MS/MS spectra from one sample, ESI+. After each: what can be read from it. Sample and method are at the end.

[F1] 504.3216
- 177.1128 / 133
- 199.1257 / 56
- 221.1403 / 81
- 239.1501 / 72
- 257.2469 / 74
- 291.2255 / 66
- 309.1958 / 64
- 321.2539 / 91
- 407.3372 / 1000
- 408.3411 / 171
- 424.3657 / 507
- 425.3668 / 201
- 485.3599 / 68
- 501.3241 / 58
Tentatively C12-alkyl-5-ethoxy-sulfate, CCCCCCCCCCCCOCCOCCOCCOCCOCCOS(=O)(=O)O or a related isomer (C22H46O9S, [M+NH4]+). This scan alone may not settle the call. RT = 6.5 min.
Peak assignments: 407.3372: C22H47O6+ loss of H3NO3S | 257.2469: C16H33O2+ | 177.1128: C8H17O4+
Ranked candidates for C22H46O9S [M+NH4]+: C12-alkyl-5-ethoxy-sulfate, CCCCCCCCCCCCOCCOCCOCCOCCOCCOS(=O)(=O)O 0.55 | other 0.45

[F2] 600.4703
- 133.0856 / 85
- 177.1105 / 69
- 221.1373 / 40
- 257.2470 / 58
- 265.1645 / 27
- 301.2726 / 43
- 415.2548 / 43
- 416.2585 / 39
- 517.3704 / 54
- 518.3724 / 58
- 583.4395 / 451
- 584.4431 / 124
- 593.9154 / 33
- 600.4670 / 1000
Tentatively Polidocanol, CCCCCCCCCCCCOCCOCCOCCOCCOCCOCCOCCOCCOCCO or a related isomer (C30H62O10, [M+NH4]+). RT = 6.6 min.
Peak assignments: 583.4395: C30H63O10+ loss of NH3 | 415.2548: C18H39O10+ | 301.2726: C18H37O3+ | 265.1645: C12H25O6+ | 257.2470: C16H33O2+ | 221.1373: C10H21O5+ | 177.1105: C8H17O4+ | 133.0856: C6H13O3+
Ranked candidates for C30H62O10 [M+NH4]+: Polidocanol, CCCCCCCCCCCCOCCOCCOCCOCCOCCOCCOCCOCCOCCO 0.54 | other 0.46

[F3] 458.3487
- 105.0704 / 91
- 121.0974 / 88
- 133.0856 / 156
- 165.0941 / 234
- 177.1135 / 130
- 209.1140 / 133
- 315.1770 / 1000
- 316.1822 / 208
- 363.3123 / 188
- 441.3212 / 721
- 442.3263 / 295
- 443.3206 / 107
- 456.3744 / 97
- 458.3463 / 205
Likely formula C25H44O6 ([M+NH4]+, ion C25H48NO6+). This scan alone may not settle the call. RT = 6.5 min.
Peak assignments: 458.3463: C25H48NO6+ (precursor) | 441.3212: C25H45O6+ loss of NH3 | 315.1770: C16H27O6+ | 209.1140: C12H17O3+ | 105.0704: C8H9+
Ranked candidates for C25H44O6 [M+NH4]+: CCCCCCC(C)(C)c1ccc(OCCOCCOCCOCCOCCO)cc1 0.34 | CCCCCCCCCc1ccc(OCCOCCOCCOCCOCCO)cc1 0.04 | CCCCCC(C)(CC)c1ccc(OCCOCCOCCOCCOCCO)cc1 0.03 | other 0.59

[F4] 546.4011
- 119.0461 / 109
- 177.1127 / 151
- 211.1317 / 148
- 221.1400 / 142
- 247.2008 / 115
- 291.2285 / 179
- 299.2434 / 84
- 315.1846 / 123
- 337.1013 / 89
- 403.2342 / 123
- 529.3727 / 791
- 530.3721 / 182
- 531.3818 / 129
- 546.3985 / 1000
Likely formula C29H52O8 ([M+NH4]+, ion C29H56NO8+). This scan alone may not settle the call. RT = 6.4 min.
Peak assignments: 546.3985: C29H56NO8+ (precursor) | 529.3727: C29H53O8+ loss of NH3 | 403.2342: C20H35O8+ | 291.2285: C19H31O2+ | 211.1317: C12H19O3+
Ranked candidates for C29H52O8 [M+NH4]+: CCCCCCC(C)(C)c1ccc(OCCOCCOCCOCCOCCOCCOCCO)cc1 0.06 | CCCCCCCCCc1ccc(OCCOCCOCCOCCOCCOCCOCCO)cc1 0.04 | other 0.90

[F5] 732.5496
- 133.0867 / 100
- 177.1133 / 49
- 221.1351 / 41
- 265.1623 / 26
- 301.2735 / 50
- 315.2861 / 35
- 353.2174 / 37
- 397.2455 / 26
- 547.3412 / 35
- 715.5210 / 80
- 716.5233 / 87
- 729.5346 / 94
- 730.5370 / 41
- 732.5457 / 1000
Best ion formula, uncertain: C36H78NO13+. RT = 6.6 min

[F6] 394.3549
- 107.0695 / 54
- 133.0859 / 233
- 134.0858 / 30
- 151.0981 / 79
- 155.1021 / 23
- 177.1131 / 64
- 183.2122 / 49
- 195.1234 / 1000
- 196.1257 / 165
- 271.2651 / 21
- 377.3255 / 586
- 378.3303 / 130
Likely formula C21H44O5 ([M+NH4]+, ion C21H48NO5+). RT = 6.8 min.
Peak assignments: 377.3255: C21H45O5+ loss of NH3 | 195.1234: C8H19O5+ | 107.0695: C4H11O3+
Ranked candidates for C21H44O5 [M+NH4]+: 2-[2-[2-(2-tridecoxyethoxy)ethoxy]ethoxy]ethanol, CCCCCCCCCCCCCOCCOCCOCCOCCO 0.10 | other 0.90

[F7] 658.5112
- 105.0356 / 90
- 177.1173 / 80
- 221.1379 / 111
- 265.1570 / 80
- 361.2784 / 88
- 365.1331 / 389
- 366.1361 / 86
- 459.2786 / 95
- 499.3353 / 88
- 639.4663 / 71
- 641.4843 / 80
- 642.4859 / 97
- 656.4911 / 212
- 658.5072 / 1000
The ion is C33H72NO11+. This scan alone may not settle the call. RT = 6.5 min

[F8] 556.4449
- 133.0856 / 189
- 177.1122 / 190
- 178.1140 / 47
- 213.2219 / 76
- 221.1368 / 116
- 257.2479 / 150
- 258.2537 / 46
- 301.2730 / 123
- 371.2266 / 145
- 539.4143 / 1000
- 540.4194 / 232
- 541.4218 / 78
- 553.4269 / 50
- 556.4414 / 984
Tentatively Octaethylene glycol monododecyl ether, CCCCCCCCCCCCOCCOCCOCCOCCOCCOCCOCCOCCO or a related isomer (C28H58O9, [M+NH4]+). RT = 6.6 min.
Peak assignments: 539.4143: C28H59O9+ loss of NH3 | 371.2266: C16H35O9+ | 301.2730: C18H37O3+ | 257.2479: C16H33O2+ | 221.1368: C10H21O5+ | 213.2219: C14H29O+ | 177.1122: C8H17O4+ | 133.0856: C6H13O3+
Ranked candidates for C28H58O9 [M+NH4]+: Octaethylene glycol monododecyl ether, CCCCCCCCCCCCOCCOCCOCCOCCOCCOCCOCCOCCO 0.61 | other 0.39

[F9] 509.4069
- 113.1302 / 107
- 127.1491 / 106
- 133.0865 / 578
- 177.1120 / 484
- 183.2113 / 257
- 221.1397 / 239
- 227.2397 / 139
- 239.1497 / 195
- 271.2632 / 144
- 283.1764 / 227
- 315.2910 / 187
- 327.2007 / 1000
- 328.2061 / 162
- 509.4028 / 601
Likely formula C27H56O8 ([M+H]+, ion C27H57O8+). This scan alone may not settle the call. RT = 6.8 min.
Peak assignments: 509.4028: C27H57O8+ (precursor) | 327.2007: C14H31O8+ | 315.2910: C19H39O3+ | 283.1764: C12H27O7+ | 271.2632: C17H35O2+ | 239.1497: C10H23O6+ | 183.2113: C13H27+ | 127.1491: C9H19+ | 113.1302: C8H17+
Ranked candidates for C27H56O8 [M+H]+: CCCCCCCCCCCCCOCCOCCOCCOCCOCCOCCOCCO 0.22 | CC(C)CCCCCCCCCCOCCOCCOCCOCCOCCOCCOCCO 0.09 | other 0.69

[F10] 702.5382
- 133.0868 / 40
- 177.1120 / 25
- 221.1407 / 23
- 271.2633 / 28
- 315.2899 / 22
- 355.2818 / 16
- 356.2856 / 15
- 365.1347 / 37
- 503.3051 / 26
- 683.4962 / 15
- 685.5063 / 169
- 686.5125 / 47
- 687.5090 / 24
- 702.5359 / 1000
Likely formula C35H72O12 ([M+NH4]+, ion C35H76NO12+). Class: Organooxygen compounds. This scan alone may not settle the call. RT = 6.6 min.
Peak assignments: 702.5359: C35H76NO12+ (precursor) | 685.5063: C35H73O12+ loss of NH3 | 503.3051: C22H47O12+ | 355.2818: C21H39O4+ | 271.2633: C17H35O2+ | 177.1120: C8H17O4+ | 133.0868: C6H13O3+
Ranked candidates for C35H72O12 [M+NH4]+: CCCCCCCCCCCCCOCCOCCOCCOCCOCCOCCOCCOCCOCCOCCOCCO 0.24 | CC(C)CCCCCCCCCCOCCOCCOCCOCCOCCOCCOCCOCCOCCOCCOCCO 0.05 | other 0.71

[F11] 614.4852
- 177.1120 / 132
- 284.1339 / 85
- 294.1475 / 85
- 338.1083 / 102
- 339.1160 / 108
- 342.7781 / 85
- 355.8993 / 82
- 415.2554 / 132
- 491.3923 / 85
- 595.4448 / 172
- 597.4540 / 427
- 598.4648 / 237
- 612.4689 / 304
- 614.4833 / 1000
The ion is C31H68NO10+. This scan alone may not settle the call. RT = 6.5 min

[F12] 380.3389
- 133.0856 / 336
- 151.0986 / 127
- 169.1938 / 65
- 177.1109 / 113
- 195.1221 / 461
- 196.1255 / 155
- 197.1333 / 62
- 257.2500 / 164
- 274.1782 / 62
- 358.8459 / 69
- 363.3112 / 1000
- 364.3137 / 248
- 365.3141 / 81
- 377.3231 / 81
Likely 3,6,9,12-Tetraoxatetracosan-1-ol, CCCCCCCCCCCCOCCOCCOCCOCCO or a close isomer (C20H42O5, [M+NH4]+). RT = 6.7 min.
Peak assignments: 363.3112: C20H43O5+ loss of NH3 | 195.1221: C8H19O5+ | 169.1938: C12H25+
Ranked candidates for C20H42O5 [M+NH4]+: 3,6,9,12-Tetraoxatetracosan-1-ol, CCCCCCCCCCCCOCCOCCOCCOCCO 0.83 | other 0.17

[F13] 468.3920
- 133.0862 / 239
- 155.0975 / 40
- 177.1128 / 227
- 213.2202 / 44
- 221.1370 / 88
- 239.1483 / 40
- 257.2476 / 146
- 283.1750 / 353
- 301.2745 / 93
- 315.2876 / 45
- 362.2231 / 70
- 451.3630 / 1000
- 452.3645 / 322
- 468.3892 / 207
Tentatively Hexaethylene glycol monododecyl ether, CCCCCCCCCCCCOCCOCCOCCOCCOCCOCCO or a related isomer (C24H50O7, [M+NH4]+). Class: Organooxygen compounds. RT = 6.6 min.
Peak assignments: 468.3892: C24H54NO7+ (precursor) | 451.3630: C24H51O7+ loss of NH3 | 283.1750: C12H27O7+ | 257.2476: C16H33O2+ | 213.2202: C14H29O+
Ranked candidates for C24H50O7 [M+NH4]+: Hexaethylene glycol monododecyl ether, CCCCCCCCCCCCOCCOCCOCCOCCOCCOCCO 0.68 | other 0.32

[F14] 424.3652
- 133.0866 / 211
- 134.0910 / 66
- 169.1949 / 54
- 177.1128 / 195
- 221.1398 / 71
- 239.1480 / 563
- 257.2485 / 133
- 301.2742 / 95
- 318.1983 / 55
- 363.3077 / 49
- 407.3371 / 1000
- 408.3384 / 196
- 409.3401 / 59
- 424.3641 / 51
Tentatively Laureth-5, CCCCCCCCCCCCOCCOCCOCCOCCOCCO or a related isomer (C22H46O6, [M+NH4]+). RT = 6.7 min.
Peak assignments: 424.3641: C22H50NO6+ (precursor) | 407.3371: C22H47O6+ loss of NH3 | 363.3077: C20H43O5+ loss of C2H7NO | 239.1480: C10H23O6+ | 169.1949: C12H25+
Ranked candidates for C22H46O6 [M+NH4]+: Laureth-5, CCCCCCCCCCCCOCCOCCOCCOCCOCCO 0.64 | CCCCCCC(C)CCCCOCCOCCOCCOCCOCCO 0.03 | other 0.33

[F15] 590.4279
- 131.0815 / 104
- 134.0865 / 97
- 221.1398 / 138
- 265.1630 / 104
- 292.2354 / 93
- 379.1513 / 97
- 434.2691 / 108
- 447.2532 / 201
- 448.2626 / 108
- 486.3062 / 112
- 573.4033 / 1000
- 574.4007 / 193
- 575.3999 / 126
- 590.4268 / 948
Likely formula C31H56O9 ([M+NH4]+, ion C31H60NO9+). This scan alone may not settle the call. RT = 6.4 min.
Peak assignments: 590.4268: C31H60NO9+ (precursor) | 573.4033: C31H57O9+ loss of NH3 | 447.2532: C22H39O9+ | 434.2691: C21H40NO8+ | 265.1630: C12H25O6+
Ranked candidates for C31H56O9 [M+NH4]+: CCCCCCCCCc1ccc(OCCOCCOCCOCCOCCOCCOCCOCCO)cc1 0.42 | CCCCCCC(C)(C)c1ccc(OCCOCCOCCOCCOCCOCCOCCOCCO)cc1 0.03 | other 0.55

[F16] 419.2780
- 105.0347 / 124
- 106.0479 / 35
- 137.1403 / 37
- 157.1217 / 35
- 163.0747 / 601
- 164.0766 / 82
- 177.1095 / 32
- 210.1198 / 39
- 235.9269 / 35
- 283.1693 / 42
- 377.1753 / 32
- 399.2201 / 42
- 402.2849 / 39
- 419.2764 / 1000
Likely formula C23H40O5 ([M+Na]+, ion C23H40NaO5+). This ion alone may not settle the call. RT = 6.5 min.
Peak assignments: 419.2764: C23H40NaO5+ (precursor) | 163.0747: C10H11O2+ | 157.1217: C9H17O2+ | 105.0347: C7H5O+

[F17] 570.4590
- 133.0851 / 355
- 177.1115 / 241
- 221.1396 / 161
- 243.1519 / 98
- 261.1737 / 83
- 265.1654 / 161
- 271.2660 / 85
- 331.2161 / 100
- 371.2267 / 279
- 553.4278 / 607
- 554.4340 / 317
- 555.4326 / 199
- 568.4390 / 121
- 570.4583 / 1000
Best ion formula, uncertain: C29H64NO9+. Class: Organooxygen compounds. This scan alone may not settle the call. RT = 6.6 min.
Peak assignments: 570.4583: C29H64NO9+ (precursor) | 553.4278: C29H61O9+ loss of NH3 | 371.2267: C16H35O9+ | 177.1115: C8H17O4+ | 133.0851: C6H13O3+

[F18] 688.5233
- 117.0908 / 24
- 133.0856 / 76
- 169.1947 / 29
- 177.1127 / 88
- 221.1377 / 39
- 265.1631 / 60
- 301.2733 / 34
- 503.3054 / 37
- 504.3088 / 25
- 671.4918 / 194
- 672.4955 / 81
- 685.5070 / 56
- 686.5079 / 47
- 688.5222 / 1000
Likely formula C34H70O12 ([M+NH4]+, ion C34H74NO12+). Class: Organooxygen compounds. RT = 6.6 min.
Peak assignments: 688.5222: C34H74NO12+ (precursor) | 671.4918: C34H71O12+ loss of NH3 | 503.3054: C22H47O12+ | 301.2733: C18H37O3+ | 265.1631: C12H25O6+ | 221.1377: C10H21O5+ | 177.1127: C8H17O4+ | 169.1947: C12H25+ | 133.0856: C6H13O3+ | 117.0908: C6H13O2+
Ranked candidates for C34H70O12 [M+NH4]+: CCCCCCCCCCCCOCCOCCOCCOCCOCCOCCOCCOCCOCCOCCOCCO 0.38 | CCCCCCCCCOCCOCCOCCOCCOCCOCCOCCOCCOCCOCCOCCOCCC 0.08 | CCCCCCCOCCOCCOCCOCCOCCOCCOCCOCCOCCOCCOCCOCCCCC 0.05 | CCCCCCOCCOCCOCCOCCOCCOCCOCCOCCOCCOCCOCCOCCCCCC 0.04 | CCCCCCCCOCCOCCOCCOCCOCCOCCOCCOCCOCCOCCOCCOCCCC 0.03 | other 0.42

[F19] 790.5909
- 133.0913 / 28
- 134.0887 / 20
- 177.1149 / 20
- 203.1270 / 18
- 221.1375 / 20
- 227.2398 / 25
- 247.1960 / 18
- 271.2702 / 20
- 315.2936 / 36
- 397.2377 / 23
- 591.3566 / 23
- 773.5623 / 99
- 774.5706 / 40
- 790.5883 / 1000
Best ion formula, uncertain: C39H84NO14+. This scan alone may not settle the call. RT = 6.6 min

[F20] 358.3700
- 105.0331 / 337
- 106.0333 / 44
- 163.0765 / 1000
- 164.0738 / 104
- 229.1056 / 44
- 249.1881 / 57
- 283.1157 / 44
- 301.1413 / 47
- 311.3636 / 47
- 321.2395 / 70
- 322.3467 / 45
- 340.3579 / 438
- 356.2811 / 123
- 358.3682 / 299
The ion is C22H48NO2+. This scan alone may not settle the call. RT = 6.5 min

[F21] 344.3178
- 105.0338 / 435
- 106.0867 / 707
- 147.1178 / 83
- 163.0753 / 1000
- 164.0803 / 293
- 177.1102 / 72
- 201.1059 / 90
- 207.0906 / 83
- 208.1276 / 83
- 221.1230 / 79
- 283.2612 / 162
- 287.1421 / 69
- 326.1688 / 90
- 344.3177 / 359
Best ion formula, uncertain: C20H42NO3+. This scan alone may not settle the call. RT = 6.6 min

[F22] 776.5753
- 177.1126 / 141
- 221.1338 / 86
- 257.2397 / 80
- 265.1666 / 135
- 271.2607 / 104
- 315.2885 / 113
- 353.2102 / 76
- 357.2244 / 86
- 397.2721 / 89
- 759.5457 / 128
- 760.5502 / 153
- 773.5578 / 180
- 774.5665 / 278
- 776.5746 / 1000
Best ion formula, uncertain: C38H82NO14+. This ion alone may not settle the call. RT = 6.6 min

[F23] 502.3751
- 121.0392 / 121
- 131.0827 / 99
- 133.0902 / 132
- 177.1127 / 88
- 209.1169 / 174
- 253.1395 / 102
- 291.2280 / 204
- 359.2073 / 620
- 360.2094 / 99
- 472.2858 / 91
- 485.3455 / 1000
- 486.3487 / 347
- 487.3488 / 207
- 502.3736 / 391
Likely formula C27H48O7 ([M+NH4]+, ion C27H52NO7+). This scan alone may not settle the call. RT = 6.5 min.
Peak assignments: 502.3736: C27H52NO7+ (precursor) | 485.3455: C27H49O7+ loss of NH3 | 359.2073: C18H31O7+ | 253.1395: C14H21O4+ | 209.1169: C12H17O3+
Ranked candidates for C27H48O7 [M+NH4]+: CCCCCCC(C)(C)c1ccc(OCCOCCOCCOCCOCCOCCO)cc1 0.13 | CCCCCCCCCc1ccc(OCCOCCOCCOCCOCCOCCO)cc1 0.03 | other 0.84

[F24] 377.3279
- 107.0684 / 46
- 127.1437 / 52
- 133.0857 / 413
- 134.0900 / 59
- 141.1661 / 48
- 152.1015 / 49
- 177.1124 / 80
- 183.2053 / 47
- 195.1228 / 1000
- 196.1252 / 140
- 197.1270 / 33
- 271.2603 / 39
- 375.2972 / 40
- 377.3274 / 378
Tentatively 2-[2-[2-(2-tridecoxyethoxy)ethoxy]ethoxy]ethanol, CCCCCCCCCCCCCOCCOCCOCCOCCO or a related isomer (C21H44O5, [M+H]+). Class: Organooxygen compounds. RT = 6.8 min.
Peak assignments: 377.3274: C21H45O5+ (precursor) | 195.1228: C8H19O5+ | 107.0684: C4H11O3+
Ranked candidates for C21H44O5 [M+H]+: 2-[2-[2-(2-tridecoxyethoxy)ethoxy]ethoxy]ethanol, CCCCCCCCCCCCCOCCOCCOCCOCCO 0.53 | other 0.47

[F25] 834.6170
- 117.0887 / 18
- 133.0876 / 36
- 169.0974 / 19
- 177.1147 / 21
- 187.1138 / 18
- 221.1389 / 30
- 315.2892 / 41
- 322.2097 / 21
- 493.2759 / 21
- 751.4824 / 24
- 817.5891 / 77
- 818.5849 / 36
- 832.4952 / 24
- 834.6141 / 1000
Best ion formula, uncertain: C41H88NO15+. This scan alone may not settle the call. RT = 6.6 min.
Peak assignments: 834.6141: C41H88NO15+ (precursor) | 818.5849: C40H84NO15+ loss of CH4 | 817.5891: C41H85O15+ loss of NH3 | 315.2892: C19H39O3+ | 221.1389: C10H21O5+ | 117.0887: C6H13O2+

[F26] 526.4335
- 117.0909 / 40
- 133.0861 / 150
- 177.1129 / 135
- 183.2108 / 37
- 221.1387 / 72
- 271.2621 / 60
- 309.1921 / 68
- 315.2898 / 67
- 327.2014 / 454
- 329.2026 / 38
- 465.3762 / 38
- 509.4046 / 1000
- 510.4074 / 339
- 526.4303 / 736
Likely formula C27H56O8 ([M+NH4]+, ion C27H60NO8+). Class: Organooxygen compounds. RT = 6.7 min.
Peak assignments: 526.4303: C27H60NO8+ (precursor) | 509.4046: C27H57O8+ loss of NH3 | 327.2014: C14H31O8+ | 271.2621: C17H35O2+
Ranked candidates for C27H56O8 [M+NH4]+: CCCCCCCCCCCCCOCCOCCOCCOCCOCCOCCOCCO 0.22 | CC(C)CCCCCCCCCCOCCOCCOCCOCCOCCOCCOCCO 0.16 | other 0.62

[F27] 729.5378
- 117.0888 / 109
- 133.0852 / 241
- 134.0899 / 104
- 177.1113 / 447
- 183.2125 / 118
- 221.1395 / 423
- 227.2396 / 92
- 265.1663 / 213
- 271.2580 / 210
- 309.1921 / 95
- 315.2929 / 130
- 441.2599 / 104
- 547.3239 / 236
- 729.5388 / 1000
Best ion formula, uncertain: C37H77O13+. RT = 6.7 min

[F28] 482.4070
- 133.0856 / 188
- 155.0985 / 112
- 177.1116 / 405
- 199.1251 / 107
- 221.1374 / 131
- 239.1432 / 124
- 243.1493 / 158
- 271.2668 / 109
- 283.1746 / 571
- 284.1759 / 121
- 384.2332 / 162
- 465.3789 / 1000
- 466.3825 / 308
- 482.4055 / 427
Likely formula C25H52O7 ([M+NH4]+, ion C25H56NO7+). Class: Organooxygen compounds. This scan alone may not settle the call. RT = 6.6 min.
Peak assignments: 482.4055: C25H56NO7+ (precursor) | 465.3789: C25H53O7+ loss of NH3 | 283.1746: C12H27O7+
Ranked candidates for C25H52O7 [M+NH4]+: CCCCCCCCCCCCCOCCOCCOCCOCCOCCOCCO 0.27 | CC(C)CCCCCCCCCCOCCOCCOCCOCCOCCOCCO 0.12 | other 0.61

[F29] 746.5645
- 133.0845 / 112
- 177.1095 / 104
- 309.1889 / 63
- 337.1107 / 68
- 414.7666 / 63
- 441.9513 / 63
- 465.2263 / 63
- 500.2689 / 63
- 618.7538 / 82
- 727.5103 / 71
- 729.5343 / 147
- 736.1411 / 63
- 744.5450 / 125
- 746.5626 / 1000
Best ion formula, uncertain: C37H80NO13+. This scan alone may not settle the call. RT = 6.4 min

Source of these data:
Sample origin: Homo sapiens
MS platform: maXis
Preparation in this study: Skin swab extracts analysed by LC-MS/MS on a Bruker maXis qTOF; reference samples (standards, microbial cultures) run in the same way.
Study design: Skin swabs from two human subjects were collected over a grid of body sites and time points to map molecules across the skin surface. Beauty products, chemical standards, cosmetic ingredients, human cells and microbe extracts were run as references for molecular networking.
Sample metadata: material: skin swab
Data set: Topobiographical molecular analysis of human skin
